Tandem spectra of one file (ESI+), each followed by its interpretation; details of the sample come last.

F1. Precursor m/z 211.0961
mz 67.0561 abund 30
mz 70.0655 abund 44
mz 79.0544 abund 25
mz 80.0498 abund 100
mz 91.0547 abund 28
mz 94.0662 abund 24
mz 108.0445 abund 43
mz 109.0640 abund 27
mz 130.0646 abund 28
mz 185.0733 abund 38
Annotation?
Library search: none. Formula: undetermined. Mass differences fit C5H8O4 to 79.0544. Fragments with one fitting formula: 130.0646 C9H8N+, 91.0547 C7H7+, 80.0498 C5H6N+, 79.0544 C6H7+, 70.0655 C4H8N+. Commonly read as 130.0646 (indole methylene), 91.0547 (benzyl or tropylium), 70.0655 (proline immonium), though other structures fit. RT 7.7 min.

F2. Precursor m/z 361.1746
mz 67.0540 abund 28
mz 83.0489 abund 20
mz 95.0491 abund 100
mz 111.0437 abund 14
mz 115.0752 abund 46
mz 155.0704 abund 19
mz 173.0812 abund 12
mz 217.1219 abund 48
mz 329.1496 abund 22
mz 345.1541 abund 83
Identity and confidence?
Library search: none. Formula: undetermined. Mass differences fit CH4O to 329.1496. Fragments with one fitting formula: 67.0540 C5H7+. RT 7.7 min.

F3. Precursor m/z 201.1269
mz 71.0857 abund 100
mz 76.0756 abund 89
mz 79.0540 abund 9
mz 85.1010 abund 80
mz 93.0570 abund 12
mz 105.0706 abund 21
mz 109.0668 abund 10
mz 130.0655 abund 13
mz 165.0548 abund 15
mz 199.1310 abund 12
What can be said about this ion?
Ion formula probably C14H17O+. RT 7.7 min.
Annotated peaks: 105.0706 C8H9+ (C6H8O lost); 85.1010 C6H13+; 79.0540 C6H7+; 71.0857 C5H11+

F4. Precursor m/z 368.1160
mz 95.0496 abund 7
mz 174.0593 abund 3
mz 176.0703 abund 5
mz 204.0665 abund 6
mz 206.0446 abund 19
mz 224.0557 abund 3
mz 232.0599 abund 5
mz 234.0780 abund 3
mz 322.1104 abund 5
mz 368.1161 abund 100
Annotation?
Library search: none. Formula: undetermined. Fragments with one fitting formula: 95.0496 C6H7O+. RT 7.7 min.

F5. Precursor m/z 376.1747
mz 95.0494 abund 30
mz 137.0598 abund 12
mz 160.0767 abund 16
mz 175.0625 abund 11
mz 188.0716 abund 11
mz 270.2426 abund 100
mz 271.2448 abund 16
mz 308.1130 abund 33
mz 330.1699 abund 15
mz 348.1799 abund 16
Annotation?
Ion formula probably C20H26NO6+. RT 7.7 min.
Annotated peaks: 348.1799 C19H26NO5+ (CO lost); 330.1699 C19H24NO4+ (CH2O2 lost); 308.1130 C15H18NO6+ (C5H8 lost); 188.0716 C11H10NO2+; 175.0625 C10H9NO2+•; 160.0767 C10H10NO+; 137.0598 C8H9O2+; 95.0494 C6H7O+

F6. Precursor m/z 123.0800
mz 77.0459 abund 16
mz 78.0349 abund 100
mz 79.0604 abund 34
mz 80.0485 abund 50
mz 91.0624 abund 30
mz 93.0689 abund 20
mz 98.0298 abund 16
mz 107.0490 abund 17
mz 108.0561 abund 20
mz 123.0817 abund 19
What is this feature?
Ion formula probably C8H11O+. Much of the strong signal is not assigned to this ion. RT 7.8 min.

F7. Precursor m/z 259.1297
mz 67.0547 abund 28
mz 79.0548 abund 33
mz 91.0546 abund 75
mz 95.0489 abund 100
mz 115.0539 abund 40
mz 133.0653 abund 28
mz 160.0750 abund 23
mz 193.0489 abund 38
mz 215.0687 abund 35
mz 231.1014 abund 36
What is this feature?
Ion formula probably C14H20NaO3+. RT 7.8 min.

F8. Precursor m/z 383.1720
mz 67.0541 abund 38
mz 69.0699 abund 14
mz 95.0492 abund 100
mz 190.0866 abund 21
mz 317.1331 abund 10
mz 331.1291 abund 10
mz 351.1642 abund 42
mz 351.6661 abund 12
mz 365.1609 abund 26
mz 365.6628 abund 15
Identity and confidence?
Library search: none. Tentative formulas, best first: C25H23N2O2+ (score 0.26, explains 63%). Fragments with one fitting formula: 69.0699 C5H9+, 67.0541 C5H7+. RT 7.8 min.

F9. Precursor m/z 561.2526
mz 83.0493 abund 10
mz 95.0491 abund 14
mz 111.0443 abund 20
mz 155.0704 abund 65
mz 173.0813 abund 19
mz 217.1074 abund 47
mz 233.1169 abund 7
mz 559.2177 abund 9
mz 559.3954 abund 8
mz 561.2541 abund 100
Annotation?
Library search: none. Tentative formulas, best first: C26H41O13+ (score 0.41, explains 70%). Fragments with one fitting formula: 111.0443 C6H7O2+. RT 7.8 min.

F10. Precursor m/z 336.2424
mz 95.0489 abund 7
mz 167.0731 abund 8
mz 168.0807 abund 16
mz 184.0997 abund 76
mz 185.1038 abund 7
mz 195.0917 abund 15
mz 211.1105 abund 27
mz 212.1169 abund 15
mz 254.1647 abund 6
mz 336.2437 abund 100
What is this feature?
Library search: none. Tentative formulas, best first: C22H30N3+ (score 0.35, explains 74%). RT 7.8 min.

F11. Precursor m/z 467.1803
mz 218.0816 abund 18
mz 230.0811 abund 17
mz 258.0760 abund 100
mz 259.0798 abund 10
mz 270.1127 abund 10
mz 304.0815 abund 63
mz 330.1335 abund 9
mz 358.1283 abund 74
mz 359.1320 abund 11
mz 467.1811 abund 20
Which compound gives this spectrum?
Ion C25H27N2O7+, likely [M+H]+ of C25H26N2O7; structure open. RT 7.8 min.
Annotated peaks: 467.1811 precursor; 358.1283 C19H20NO6+; 330.1335 C18H20NO5+; 304.0815 C15H14NO6+; 270.1127 C16H16NO3+; 258.0760 C14H12NO4+; 230.0811 C13H12NO3+; 218.0816 C12H12NO3+

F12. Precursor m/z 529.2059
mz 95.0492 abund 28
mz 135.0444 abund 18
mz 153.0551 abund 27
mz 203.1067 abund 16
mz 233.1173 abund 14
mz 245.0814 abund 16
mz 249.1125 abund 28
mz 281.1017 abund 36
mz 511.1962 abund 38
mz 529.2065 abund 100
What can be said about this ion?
Ion formula probably C28H33O10+. RT 7.8 min.
Annotated peaks: 511.1962 C28H31O9+ (H2O lost); 281.1017 C14H17O6+; 249.1125 C14H17O4+; 245.0814 C14H13O4+; 233.1173 C14H17O3+; 203.1067 C13H15O2+; 153.0551 C8H9O3+; 135.0444 C8H7O2+; 95.0492 C6H7O+

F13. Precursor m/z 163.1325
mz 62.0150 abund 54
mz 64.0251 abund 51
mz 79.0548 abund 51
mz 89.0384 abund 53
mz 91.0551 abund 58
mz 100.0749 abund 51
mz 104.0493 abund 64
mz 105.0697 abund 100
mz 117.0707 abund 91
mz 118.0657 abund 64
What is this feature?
Ion formula probably C8H19O3+. Another ion of the same compound would help confirm this. RT 7.9 min.

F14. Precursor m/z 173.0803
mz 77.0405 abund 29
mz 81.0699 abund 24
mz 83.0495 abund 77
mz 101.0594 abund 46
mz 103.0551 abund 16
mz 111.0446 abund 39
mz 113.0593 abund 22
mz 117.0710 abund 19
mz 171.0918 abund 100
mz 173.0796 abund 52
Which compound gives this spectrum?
Composition C8H13O4+; not identified further. RT 7.9 min.

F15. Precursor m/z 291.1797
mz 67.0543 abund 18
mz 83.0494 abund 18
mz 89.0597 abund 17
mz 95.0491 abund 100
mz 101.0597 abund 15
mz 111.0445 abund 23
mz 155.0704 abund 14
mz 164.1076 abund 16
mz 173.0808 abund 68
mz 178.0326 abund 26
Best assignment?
Ion formula probably C14H27O6+. RT 7.9 min.
Annotated peaks: 173.0808 C8H13O4+; 155.0704 C8H11O3+; 111.0445 C6H7O2+; 101.0597 C5H9O2+; 95.0491 C6H7O+; 89.0597 C4H9O2+; 83.0494 C5H7O+; 67.0543 C5H7+
Possible structures for C14H26O6 [M+H]+ (probability): bis(2-ethoxyethyl) hexanedioate, CCOCCOC(=O)CCCCC(=O)OCCOCC, p=0.14; 6-[2-(2-butoxyethoxy)ethoxy]-6-oxohexanoic acid, CCCCOCCOCCOC(=O)CCCCC(=O)O, p=0.12; 6-[2-[2-(2-methylpropoxy)ethoxy]ethoxy]-6-oxohexanoic acid, CC(C)COCCOCCOC(=O)CCCCC(=O)O, p=0.11; 1-O-butyl 6-O-[2-(2-hydroxyethoxy)ethyl] hexanedioate, CCCCOC(=O)CCCCC(=O)OCCOCCO, p=0.04; none of these, p=0.59

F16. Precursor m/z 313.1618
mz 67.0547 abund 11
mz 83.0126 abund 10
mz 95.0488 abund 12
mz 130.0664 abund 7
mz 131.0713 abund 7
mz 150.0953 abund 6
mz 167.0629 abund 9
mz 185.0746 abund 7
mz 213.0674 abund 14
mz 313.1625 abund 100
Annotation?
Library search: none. Formula: undetermined. Fragments with one fitting formula: 131.0713 C6H11O3+, 83.0126 C4H3O2+, 67.0547 C5H7+. RT 7.9 min.

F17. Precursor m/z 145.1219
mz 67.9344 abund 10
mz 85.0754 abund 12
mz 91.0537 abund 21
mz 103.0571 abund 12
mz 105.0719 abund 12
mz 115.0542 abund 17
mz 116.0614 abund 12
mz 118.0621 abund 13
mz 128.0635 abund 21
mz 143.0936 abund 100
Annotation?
Ion formula probably C8H17O2+. Much of the strong signal is not assigned to this ion. RT 7.9 min.

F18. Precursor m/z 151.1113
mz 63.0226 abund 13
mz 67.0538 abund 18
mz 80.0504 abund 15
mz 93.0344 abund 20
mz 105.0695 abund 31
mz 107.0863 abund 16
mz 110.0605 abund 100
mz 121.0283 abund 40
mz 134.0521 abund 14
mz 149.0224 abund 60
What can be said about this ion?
Composition C10H15O+; not identified further. Much of the strong signal is not assigned to this ion. RT 8.0 min.

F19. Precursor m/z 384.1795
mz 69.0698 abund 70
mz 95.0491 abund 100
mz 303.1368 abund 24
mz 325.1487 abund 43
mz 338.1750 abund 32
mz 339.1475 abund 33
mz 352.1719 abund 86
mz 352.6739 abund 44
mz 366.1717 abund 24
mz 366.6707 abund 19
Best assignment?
Ion C22H26NO5+, likely [M+H]+ of C22H25NO5; structure open. RT 8.0 min.
Annotated peaks: 366.1717 C22H24NO4+ (H2O lost); 339.1475 C20H21NO4+•; 338.1750 C21H24NO3+ (CH2O2 lost); 303.1368 C21H19O2+ (CH7NO3 lost); 95.0491 C6H7O+; 69.0698 C5H9+

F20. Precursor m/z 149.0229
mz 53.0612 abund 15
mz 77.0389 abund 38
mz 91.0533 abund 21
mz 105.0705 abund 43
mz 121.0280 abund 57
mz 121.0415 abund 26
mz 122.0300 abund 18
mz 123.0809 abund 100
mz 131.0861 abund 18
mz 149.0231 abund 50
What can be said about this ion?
Ion formula probably C8H5O3+. Much of the strong signal is not assigned to this ion. RT 8.0 min.

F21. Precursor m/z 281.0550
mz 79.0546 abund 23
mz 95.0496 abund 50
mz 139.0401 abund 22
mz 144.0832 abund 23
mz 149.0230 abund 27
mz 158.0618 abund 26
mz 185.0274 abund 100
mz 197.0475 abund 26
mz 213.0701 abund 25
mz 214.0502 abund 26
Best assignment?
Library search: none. Formula: undetermined. Fragments with one fitting formula: 95.0496 C6H7O+, 79.0546 C6H7+. RT 8.1 min.

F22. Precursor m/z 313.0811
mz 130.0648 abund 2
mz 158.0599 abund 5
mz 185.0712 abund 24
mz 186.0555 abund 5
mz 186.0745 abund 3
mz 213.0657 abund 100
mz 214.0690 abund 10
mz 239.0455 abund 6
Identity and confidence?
Ion formula probably C16H13N2O5+. RT 8.1 min.
Annotated peaks: 239.0455 C13H7N2O3+ (C3H6O2 lost); 213.0657 C12H9N2O2+; 186.0555 C11H8NO2+; 185.0712 C11H9N2O+; 158.0599 C10H8NO+

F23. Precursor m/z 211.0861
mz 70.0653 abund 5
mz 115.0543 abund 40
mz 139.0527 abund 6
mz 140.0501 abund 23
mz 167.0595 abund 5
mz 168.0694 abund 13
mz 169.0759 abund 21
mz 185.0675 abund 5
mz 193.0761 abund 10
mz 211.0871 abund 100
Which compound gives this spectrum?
[M+H]+ of C13H10N2O; a weak lead is 1-acetyl beta carboline, CC(=O)c1nccc2c1[nH]c1ccccc12 or something close to it. RT 8.2 min.
Annotated peaks: 211.0871 precursor; 193.0761 C13H9N2+ (H2O lost); 169.0759 C11H9N2+ (C2H2O lost); 168.0694 C11H8N2+•; 140.0501 C10H6N+ (C3H5NO lost); 115.0543 C9H7+ (C4H4N2O lost)
Possible structures for C13H10N2O [M+H]+ (probability): 1-acetyl beta carboline, CC(=O)c1nccc2c1[nH]c1ccccc12, p=0.46; 1-(1H-perimidin-2-yl)ethanone, CC(=O)C1=Nc2cccc3cccc(c23)N1, p=0.06; 1-(9H-pyrido[3,4-b]indol-4-yl)ethanone, CC(=O)c1cncc2[nH]c3ccccc3c12, p=0.03; none of these, p=0.45

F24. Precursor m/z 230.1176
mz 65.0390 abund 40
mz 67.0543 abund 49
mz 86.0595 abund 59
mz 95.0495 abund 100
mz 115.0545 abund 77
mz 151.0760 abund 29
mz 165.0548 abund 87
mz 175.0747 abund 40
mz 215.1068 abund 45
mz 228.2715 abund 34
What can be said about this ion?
Ion formula probably C14H16NO2+. RT 8.2 min.
Annotated peaks: 175.0747 C11H11O2+ (C3H5N lost); 151.0760 C9H11O2+ (C5H5N lost); 115.0545 C9H7+; 95.0495 C6H7O+; 67.0543 C5H7+; 65.0390 C5H5+

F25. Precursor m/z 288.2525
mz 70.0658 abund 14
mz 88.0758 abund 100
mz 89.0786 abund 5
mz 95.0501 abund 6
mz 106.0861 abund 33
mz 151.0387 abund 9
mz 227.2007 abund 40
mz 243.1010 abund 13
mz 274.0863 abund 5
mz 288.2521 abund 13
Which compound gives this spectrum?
[M+H]+ of C16H33NO3; a weak lead is Lauryl diethanolamide, CCCCCCCCCCCC(=O)N(CCO)CCO or something close to it. RT 8.2 min.
Annotated peaks: 288.2521 precursor; 227.2007 C14H27O2+ (C2H7NO lost); 106.0861 C4H12NO2+; 95.0501 C6H7O+; 88.0758 C4H10NO+; 70.0658 C4H8N+
Possible structures for C16H33NO3 [M+H]+ (probability): Lauryl diethanolamide, CCCCCCCCCCCC(=O)N(CCO)CCO, p=0.58; 2-(2-hydroxyethylamino)ethyl dodecanoate, CCCCCCCCCCCC(=O)OCCNCCO, p=0.06; none of these, p=0.36

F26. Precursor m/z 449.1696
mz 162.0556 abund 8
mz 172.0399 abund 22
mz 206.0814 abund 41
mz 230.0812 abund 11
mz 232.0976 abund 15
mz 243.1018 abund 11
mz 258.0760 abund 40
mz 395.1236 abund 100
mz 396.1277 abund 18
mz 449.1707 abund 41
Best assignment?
Ion C25H25N2O6+, likely [M+H]+ of C25H24N2O6; structure open. RT 8.2 min.
Annotated peaks: 449.1707 precursor; 395.1236 C21H19N2O6+ (C4H6 lost); 258.0760 C14H12NO4+; 243.1018 C15H15O3+; 232.0976 C13H14NO3+; 230.0812 C13H12NO3+; 206.0814 C11H12NO3+; 172.0399 C10H6NO2+; 162.0556 C9H8NO2+

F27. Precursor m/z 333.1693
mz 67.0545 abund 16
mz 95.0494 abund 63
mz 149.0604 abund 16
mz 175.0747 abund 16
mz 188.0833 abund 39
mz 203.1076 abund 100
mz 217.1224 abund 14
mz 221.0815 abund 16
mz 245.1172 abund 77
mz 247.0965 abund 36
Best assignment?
Ion C19H25O5+, likely [M+H]+ of C19H24O5; structure open. RT 8.2 min.
Annotated peaks: 247.0965 C14H15O4+ (C5H10O lost); 245.1172 C15H17O3+ (C4H8O2 lost); 221.0815 C12H13O4+; 217.1224 C14H17O2+; 203.1076 C13H15O2+; 188.0833 C12H12O2+•; 175.0747 C11H11O2+; 149.0604 C9H9O2+; 95.0494 C6H7O+; 67.0545 C5H7+
Possible structures for C19H24O5 [M+H]+ (probability): Stasorbicillinoid B, CC=CC1CC(=O)c2c(O)c(C)c(O)c(C)c2C1C(=O)CC(C)O, p=0.10; none of these, p=0.90

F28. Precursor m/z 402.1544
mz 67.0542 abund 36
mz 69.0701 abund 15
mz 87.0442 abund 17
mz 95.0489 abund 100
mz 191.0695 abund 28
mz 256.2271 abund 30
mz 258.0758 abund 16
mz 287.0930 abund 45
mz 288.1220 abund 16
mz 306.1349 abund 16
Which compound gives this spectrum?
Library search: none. Tentative formulas, best first: C21H24NO7+ (score 0.60, explains 90%). Assuming C21H24NO7+: fragment formulas: 306.1349 C16H20NO5+, 288.1220 C16H18NO4+, 287.0930 C16H15O5+, 258.0758 C14H12NO4+, 191.0695 C11H11O3+, 95.0489 C6H7O+, 87.0442 C4H7O2+, 69.0701 C5H9+, 67.0542 C5H7+. RT 8.3 min.

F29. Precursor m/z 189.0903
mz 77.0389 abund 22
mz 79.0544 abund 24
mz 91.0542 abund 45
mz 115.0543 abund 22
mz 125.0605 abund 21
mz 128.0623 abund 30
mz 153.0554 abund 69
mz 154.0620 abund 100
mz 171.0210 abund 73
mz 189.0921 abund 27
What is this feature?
Ion formula probably C12H13O2+. RT 8.4 min.

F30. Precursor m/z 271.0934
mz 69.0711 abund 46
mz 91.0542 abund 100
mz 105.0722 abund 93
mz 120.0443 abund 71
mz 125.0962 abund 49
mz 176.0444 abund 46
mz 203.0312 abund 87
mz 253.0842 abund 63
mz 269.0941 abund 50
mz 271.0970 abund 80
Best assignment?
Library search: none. Formula: undetermined. Mass differences fit H2O to 253.0842, C5H8 to 203.0312. Fragments with one fitting formula: 91.0542 C7H7+. Commonly read as 91.0542 (benzyl or tropylium), though other structures fit. RT 8.4 min.

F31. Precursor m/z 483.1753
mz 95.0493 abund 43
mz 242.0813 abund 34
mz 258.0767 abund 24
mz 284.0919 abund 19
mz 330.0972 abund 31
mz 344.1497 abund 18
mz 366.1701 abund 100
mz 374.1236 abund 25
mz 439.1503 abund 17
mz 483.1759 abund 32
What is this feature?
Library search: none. Tentative formulas, best first: C25H27N2O8+ (score 0.12, explains 96%). RT 8.4 min.

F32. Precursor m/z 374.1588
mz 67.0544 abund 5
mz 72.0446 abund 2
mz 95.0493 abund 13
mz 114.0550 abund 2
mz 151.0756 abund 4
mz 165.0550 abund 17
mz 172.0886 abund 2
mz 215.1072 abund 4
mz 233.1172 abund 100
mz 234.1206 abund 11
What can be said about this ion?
Ion formula probably C20H24NO6+. RT 8.4 min.
Annotated peaks: 233.1172 C14H17O3+; 165.0550 C9H9O3+; 95.0493 C6H7O+; 67.0544 C5H7+

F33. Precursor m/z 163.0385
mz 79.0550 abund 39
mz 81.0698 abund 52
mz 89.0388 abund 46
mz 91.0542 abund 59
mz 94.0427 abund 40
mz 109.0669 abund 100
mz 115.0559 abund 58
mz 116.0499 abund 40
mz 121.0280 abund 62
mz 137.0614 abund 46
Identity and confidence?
Composition C9H7O3+; not identified further. Much of the strong signal is not assigned to this ion. RT 8.4 min.

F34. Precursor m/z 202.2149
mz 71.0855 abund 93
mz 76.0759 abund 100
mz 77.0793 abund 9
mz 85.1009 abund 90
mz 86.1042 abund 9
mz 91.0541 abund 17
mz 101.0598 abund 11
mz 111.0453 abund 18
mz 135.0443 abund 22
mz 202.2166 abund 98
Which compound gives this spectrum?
Ion C12H28NO+, likely [M+H]+ of C12H27NO; structure open. RT 8.4 min.
Annotated peaks: 202.2166 precursor; 85.1009 C6H13+; 76.0759 C3H10NO+; 71.0855 C5H11+

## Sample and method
Organism or sample type: Penicillium chrysogenum
Instrument: impact II
Preparation in this study: Fungal extracts analyzed on a Bruker Impact II QTOF mass spectrometer.
Material: fungal extract
Data set: Set of Amazonian fungal strains part 3
